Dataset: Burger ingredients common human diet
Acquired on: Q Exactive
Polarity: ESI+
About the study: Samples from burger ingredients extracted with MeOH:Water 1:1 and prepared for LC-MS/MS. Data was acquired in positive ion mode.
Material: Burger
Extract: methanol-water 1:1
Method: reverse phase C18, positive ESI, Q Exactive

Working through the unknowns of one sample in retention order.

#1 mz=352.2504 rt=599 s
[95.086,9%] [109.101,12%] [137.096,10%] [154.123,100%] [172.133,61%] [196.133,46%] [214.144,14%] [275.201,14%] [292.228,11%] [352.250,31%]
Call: By mass alone: 172.133 C9H18NO2+, 154.123 C9H16NO+, 137.096 C9H13O+, 109.101 C8H13+, 95.086 C7H11+. No formula scored well. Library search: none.

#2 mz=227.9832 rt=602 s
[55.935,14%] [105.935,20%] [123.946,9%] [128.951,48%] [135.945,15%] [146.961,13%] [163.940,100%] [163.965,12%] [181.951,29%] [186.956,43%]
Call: Reads as inorganic or metal-containing ion.

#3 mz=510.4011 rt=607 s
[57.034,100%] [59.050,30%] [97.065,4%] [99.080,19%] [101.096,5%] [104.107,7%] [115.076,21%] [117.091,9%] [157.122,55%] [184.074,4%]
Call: C26H56NO8+; most likely C26H52O8 as [M+NH4]+. No structure assigned. Likely class: Organooxygen compounds.
Chance of each structure for C26H52O8 [M+NH4]+: C=CCOCC(C)OCC(C)OCC(C)OCC(C)OCC(C)OCC(C)OCC(C)OCC (in silico), p=8%; C=CCOC(C)COC(C)COC(C)COC(C)COC(C)COC(C)COC(C)COCC (in silico), p=4%; something else, p=88%
Fragment ions: m/z 57.034 C3H5O+; m/z 59.050 C3H7O+; m/z 97.065 C6H9O+; m/z 99.080 C6H11O+; m/z 101.096 C6H13O+; m/z 115.076 C6H11O2+; m/z 117.091 C6H13O2+; m/z 157.122 C9H17O2+

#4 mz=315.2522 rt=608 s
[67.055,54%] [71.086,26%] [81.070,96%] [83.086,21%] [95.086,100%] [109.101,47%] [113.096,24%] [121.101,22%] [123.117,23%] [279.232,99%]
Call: C18H35O4+; most likely C18H34O4 as [M+H]+. No structure assigned. Likely class: Fatty Acyls.
Fragment ions: m/z 67.055 C5H7+; m/z 71.086 C5H11+; m/z 81.070 C6H9+; m/z 83.086 C6H11+; m/z 95.086 C7H11+; m/z 109.101 C8H13+; m/z 113.096 C7H13O+; m/z 121.101 C9H13+; m/z 123.117 C9H15+; m/z 279.232 C18H31O2+

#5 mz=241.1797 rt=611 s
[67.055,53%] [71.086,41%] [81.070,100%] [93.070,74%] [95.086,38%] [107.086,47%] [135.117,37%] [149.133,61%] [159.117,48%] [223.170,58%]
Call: A weak lead: FA 12:2;O ethyl ester, C14H24O3, [M+H]+.
Fragment ions: m/z 67.055 C5H7+; m/z 71.086 C5H11+; m/z 81.070 C6H9+; m/z 93.070 C7H9+; m/z 95.086 C7H11+; m/z 107.086 C8H11+; m/z 135.117 C10H15+; m/z 149.133 C11H17+; m/z 159.117 C12H15+; m/z 223.170 C14H23O2+

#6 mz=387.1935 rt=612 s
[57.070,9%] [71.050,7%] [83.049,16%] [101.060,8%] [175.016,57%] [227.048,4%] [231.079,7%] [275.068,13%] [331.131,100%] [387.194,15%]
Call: Precursor loses C4H8 to 331.131. By mass alone: 101.060 C5H9O2+, 83.049 C5H7O+, 71.050 C4H7O+, 57.070 C4H9+. Formula candidates: C19H32O6P+ 0.45. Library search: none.

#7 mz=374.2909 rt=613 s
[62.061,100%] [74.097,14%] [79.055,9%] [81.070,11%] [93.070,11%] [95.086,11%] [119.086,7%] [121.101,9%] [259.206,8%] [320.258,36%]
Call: C20H40NO5+; most likely C20H39NO5 as [M+H]+. No structure assigned. Likely class: Organonitrogen compounds.
Fragment ions: m/z 62.061 C2H8NO+; m/z 74.097 C4H12N+; m/z 79.055 C6H7+; m/z 81.070 C6H9+; m/z 93.070 C7H9+; m/z 95.086 C7H11+; m/z 119.086 C9H11+; m/z 121.101 C9H13+; m/z 259.206 C18H27O+; m/z 320.258 C20H34NO2+

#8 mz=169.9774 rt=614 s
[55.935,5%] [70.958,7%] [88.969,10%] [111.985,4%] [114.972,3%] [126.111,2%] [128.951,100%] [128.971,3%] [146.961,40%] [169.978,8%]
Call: Reads as inorganic or metal-containing ion.

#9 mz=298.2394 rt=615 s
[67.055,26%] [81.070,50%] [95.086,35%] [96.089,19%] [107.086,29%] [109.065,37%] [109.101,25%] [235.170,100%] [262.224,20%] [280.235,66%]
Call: Ion formula probably C17H32NO3+.
Fragment ions: m/z 67.055 C5H7+; m/z 81.070 C6H9+; m/z 95.086 C7H11+; m/z 107.086 C8H11+; m/z 109.065 C7H9O+; m/z 109.101 C8H13+; m/z 235.170 C15H23O2+

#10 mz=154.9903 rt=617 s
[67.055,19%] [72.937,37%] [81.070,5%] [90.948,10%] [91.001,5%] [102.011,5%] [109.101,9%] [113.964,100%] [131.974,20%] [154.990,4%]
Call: Probably not a sample metabolite as such: iron adduct ion, FeC4H7N2O+.

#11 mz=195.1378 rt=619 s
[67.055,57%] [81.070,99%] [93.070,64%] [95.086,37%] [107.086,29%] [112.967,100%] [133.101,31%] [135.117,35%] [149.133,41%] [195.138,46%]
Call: Composition C12H19O2+; not identified further.
Fragment ions: m/z 67.055 C5H7+; m/z 81.070 C6H9+; m/z 93.070 C7H9+; m/z 95.086 C7H11+; m/z 107.086 C8H11+; m/z 133.101 C10H13+; m/z 135.117 C10H15+; m/z 149.133 C11H17+; m/z 195.138 C12H19O2+ (precursor)

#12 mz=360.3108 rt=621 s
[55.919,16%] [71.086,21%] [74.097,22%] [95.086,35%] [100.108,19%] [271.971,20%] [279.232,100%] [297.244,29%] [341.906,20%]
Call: Ion formula probably C20H42NO4+.
Fragment ions: m/z 71.086 C5H11+; m/z 95.086 C7H11+; m/z 279.232 C18H31O2+

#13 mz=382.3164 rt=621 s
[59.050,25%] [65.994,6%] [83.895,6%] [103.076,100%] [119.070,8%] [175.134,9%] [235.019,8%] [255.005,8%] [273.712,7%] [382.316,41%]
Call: By mass alone: 119.070 C5H11O3+, 103.076 C5H11O2+, 59.050 C3H7O+. No formula scored well. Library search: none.

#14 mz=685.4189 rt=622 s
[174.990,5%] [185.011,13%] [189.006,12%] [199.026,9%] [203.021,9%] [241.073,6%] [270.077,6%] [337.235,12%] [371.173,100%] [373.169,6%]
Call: Formula candidates: C35H62N2O9P+ 0.09. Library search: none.

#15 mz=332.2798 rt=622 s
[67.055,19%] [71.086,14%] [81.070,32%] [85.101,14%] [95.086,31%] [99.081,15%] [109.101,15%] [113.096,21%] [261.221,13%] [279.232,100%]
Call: C18H38NO4+; most likely C18H34O4 as [M+NH4]+. No structure assigned.
Fragment ions: m/z 67.055 C5H7+; m/z 71.086 C5H11+; m/z 81.070 C6H9+; m/z 85.101 C6H13+; m/z 95.086 C7H11+; m/z 99.081 C6H11O+; m/z 109.101 C8H13+; m/z 113.096 C7H13O+; m/z 261.221 C18H29O+; m/z 279.232 C18H31O2+

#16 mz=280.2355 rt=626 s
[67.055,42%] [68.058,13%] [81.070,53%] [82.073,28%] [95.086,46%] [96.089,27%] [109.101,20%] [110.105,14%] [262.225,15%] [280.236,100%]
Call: Composition C18H31O2+; not identified further. Likely class: Fatty Acyls. The selected precursor is its M+1 isotope peak.

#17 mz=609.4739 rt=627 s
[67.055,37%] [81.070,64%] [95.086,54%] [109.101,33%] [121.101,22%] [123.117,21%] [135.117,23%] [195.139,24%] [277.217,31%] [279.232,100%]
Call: Formula candidates: C36H65O7+ 0.60. The first would be C36H64O7 as [M+H]+. Assuming C36H65O7+: fragments: 279.232 C18H31O2+, 277.217 C18H29O2+, 195.139 C12H19O2+, 135.117 C10H15+, 123.117 C9H15+, 121.101 C9H13+, 109.101 C8H13+, 95.086 C7H11+, 81.070 C6H9+, 67.055 C5H7+. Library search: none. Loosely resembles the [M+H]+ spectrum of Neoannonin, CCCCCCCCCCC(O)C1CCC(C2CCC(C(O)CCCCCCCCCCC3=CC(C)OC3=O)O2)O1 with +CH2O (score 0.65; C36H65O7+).

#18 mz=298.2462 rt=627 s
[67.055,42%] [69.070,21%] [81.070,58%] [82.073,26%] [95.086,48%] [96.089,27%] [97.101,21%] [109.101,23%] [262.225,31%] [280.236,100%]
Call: Composition C18H33O3+; not identified further. The selected precursor is its M+1 isotope peak.

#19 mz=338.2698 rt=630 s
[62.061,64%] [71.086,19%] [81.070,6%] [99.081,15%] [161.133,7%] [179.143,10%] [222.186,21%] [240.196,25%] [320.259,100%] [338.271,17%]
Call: Likely the lipid NAE 18:3;O (C20H35NO3, [M+H]+).
Fragment ions: m/z 62.061 C2H8NO+; m/z 71.086 C5H11+; m/z 81.070 C6H9+; m/z 99.081 C6H11O+; m/z 161.133 C12H17+; m/z 179.143 C12H19O+; m/z 222.186 C14H24NO+; m/z 240.196 C14H26NO2+; m/z 320.259 C20H34NO2+; m/z 338.271 C20H36NO3+ (precursor)

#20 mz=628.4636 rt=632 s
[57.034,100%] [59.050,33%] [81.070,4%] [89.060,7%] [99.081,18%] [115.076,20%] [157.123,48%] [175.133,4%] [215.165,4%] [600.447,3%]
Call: C31H66NO11+; most likely C31H62O11 as [M+NH4]+. No structure assigned.
Fragment ions: m/z 57.034 C3H5O+; m/z 59.050 C3H7O+; m/z 81.070 C6H9+; m/z 89.060 C4H9O2+; m/z 99.081 C6H11O+; m/z 115.076 C6H11O2+; m/z 157.123 C9H17O2+; m/z 215.165 C12H23O3+

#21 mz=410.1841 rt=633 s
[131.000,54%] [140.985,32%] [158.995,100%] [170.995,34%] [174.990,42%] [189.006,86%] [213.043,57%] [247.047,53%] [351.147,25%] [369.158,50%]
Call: Reads as metal adduct ion.

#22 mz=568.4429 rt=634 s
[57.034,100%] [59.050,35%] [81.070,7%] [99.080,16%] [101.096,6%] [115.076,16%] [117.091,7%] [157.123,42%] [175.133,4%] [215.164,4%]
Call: C29H62NO9+; most likely C29H58O9 as [M+NH4]+. No structure assigned. Likely class: Organooxygen compounds.
Fragment ions: m/z 57.034 C3H5O+; m/z 59.050 C3H7O+; m/z 81.070 C6H9+; m/z 99.080 C6H11O+; m/z 101.096 C6H13O+; m/z 115.076 C6H11O2+; m/z 117.091 C6H13O2+; m/z 157.123 C9H17O2+; m/z 175.133 C9H19O3+; m/z 215.164 C12H23O3+

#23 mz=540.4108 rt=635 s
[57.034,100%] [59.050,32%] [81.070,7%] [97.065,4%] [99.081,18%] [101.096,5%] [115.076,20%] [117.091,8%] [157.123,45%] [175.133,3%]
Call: C27H58NO9+; most likely C27H54O9 as [M+NH4]+. No structure assigned.
Chance of each structure for C27H54O9 [M+NH4]+: C=CCOCC(C)OCC(C)OCC(C)OCC(C)OCC(C)OCC(C)OCC(C)OCC(C)O (in silico), p=19%; C=CCOC(C)COC(C)COC(C)COC(C)COC(C)COC(C)COC(C)COC(C)CO (in silico), p=3%; something else, p=78%
Fragment ions: m/z 57.034 C3H5O+; m/z 59.050 C3H7O+; m/z 81.070 C6H9+; m/z 99.081 C6H11O+; m/z 101.096 C6H13O+; m/z 115.076 C6H11O2+; m/z 117.091 C6H13O2+; m/z 157.123 C9H17O2+

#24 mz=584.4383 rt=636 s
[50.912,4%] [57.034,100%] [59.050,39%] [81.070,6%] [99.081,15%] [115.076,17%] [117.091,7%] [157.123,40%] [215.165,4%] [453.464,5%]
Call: C29H62NO10+; most likely C29H58O10 as [M+NH4]+. No structure assigned.
Chance of each structure for C29H58O10 [M+NH4]+: C=COC(C)COC(C)COC(C)COC(C)COC(C)COC(C)COC(C)COC(C)COC(C)CO, p=14%; C=COCC(C)OCC(C)OCC(C)OCC(C)OCC(C)OCC(C)OCC(C)OCC(C)OCC(C)O (in silico), p=3%; something else, p=83%
Fragment ions: m/z 57.034 C3H5O+; m/z 59.050 C3H7O+; m/z 81.070 C6H9+; m/z 99.081 C6H11O+; m/z 115.076 C6H11O2+; m/z 117.091 C6H13O2+; m/z 157.123 C9H17O2+; m/z 215.165 C12H23O3+

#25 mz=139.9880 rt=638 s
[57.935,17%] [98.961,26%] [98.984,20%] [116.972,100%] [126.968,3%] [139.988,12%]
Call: Reads as inorganic or metal-containing ion.

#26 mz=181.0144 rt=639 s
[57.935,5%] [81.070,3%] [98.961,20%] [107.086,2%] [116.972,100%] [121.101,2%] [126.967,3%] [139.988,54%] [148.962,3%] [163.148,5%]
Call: Reads as inorganic or metal-containing ion.

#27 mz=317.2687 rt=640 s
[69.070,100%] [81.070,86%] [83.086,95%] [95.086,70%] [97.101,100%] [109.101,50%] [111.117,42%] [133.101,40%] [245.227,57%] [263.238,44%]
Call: [M+H]+ of C18H36O4; probably 9,10-Dihydroxystearic acid, CCCCCCCCC(O)C(O)CCCCCCCC(=O)O or a near isomer. Likely class: Fatty Acyls.
Fragment ions: m/z 69.070 C5H9+; m/z 81.070 C6H9+; m/z 83.086 C6H11+; m/z 95.086 C7H11+; m/z 97.101 C7H13+; m/z 109.101 C8H13+; m/z 111.117 C8H15+; m/z 133.101 C10H13+; m/z 245.227 C18H29+; m/z 263.238 C18H31O+

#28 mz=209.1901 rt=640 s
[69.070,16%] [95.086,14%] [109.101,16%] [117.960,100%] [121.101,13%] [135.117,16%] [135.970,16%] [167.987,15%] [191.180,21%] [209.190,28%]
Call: Composition C14H25O+; not identified further. Some main peaks are unassigned, so the spectrum may be mixed.

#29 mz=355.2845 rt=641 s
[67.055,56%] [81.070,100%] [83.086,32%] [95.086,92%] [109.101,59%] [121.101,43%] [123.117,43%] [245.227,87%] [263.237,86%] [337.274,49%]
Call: C21H39O4+; most likely C21H38O4 as [M+H]+. No structure assigned.
Fragment ions: m/z 67.055 C5H7+; m/z 81.070 C6H9+; m/z 83.086 C6H11+; m/z 95.086 C7H11+; m/z 109.101 C8H13+; m/z 121.101 C9H13+; m/z 123.117 C9H15+; m/z 245.227 C18H29+; m/z 263.237 C18H31O+; m/z 337.274 C21H37O3+

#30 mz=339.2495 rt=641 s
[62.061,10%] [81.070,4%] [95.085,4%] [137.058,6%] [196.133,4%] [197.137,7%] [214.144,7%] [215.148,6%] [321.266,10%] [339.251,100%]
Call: Ion formula probably C18H36NaO4+. A better scan would help confirm this.
Chance of each structure for C18H36O4 [M+Na]+: 9,10-Dihydroxystearic acid, CCCCCCCCC(O)C(O)CCCCCCCC(=O)O, p=10%; something else, p=90%
Fragment ions: m/z 81.070 C6H9+; m/z 95.085 C7H11+; m/z 137.058 C6H10NaO2+; m/z 339.251 C18H36NaO4+ (precursor)

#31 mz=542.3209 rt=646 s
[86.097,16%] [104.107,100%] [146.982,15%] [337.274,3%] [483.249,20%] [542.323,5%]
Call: C26H50NNaO7P+; most likely C26H50NO7P as [M+Na]+. No structure assigned. Likely class: Glycerophospholipids.
Fragment ions: m/z 86.097 C5H12N+; m/z 104.107 C5H14NO+; m/z 146.982 C2H5NaO4P+; m/z 483.249 C23H41NaO7P+; m/z 542.323 C26H50NNaO7P+ (precursor)

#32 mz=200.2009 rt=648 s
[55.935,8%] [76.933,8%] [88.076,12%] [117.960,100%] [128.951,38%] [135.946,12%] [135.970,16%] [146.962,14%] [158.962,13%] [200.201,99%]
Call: Composition C12H26NO+; not identified further. Some main peaks are unassigned, so the spectrum may be mixed.

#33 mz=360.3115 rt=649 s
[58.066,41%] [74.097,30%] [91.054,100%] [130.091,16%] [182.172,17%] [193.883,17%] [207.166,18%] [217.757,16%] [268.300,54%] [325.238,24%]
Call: Formula candidates: C20H42NO4+ 0.67. Assuming C20H42NO4+: fragment formulas: 268.300 C18H38N+, 91.054 C7H7+. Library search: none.

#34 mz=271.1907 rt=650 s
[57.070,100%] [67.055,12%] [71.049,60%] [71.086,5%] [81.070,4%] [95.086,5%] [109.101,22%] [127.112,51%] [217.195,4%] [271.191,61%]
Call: Ion formula probably C15H27O4+.
Fragment ions: m/z 57.070 C4H9+; m/z 67.055 C5H7+; m/z 71.049 C4H7O+; m/z 71.086 C5H11+; m/z 81.070 C6H9+; m/z 95.086 C7H11+; m/z 109.101 C8H13+; m/z 127.112 C8H15O+; m/z 271.191 C15H27O4+ (precursor)
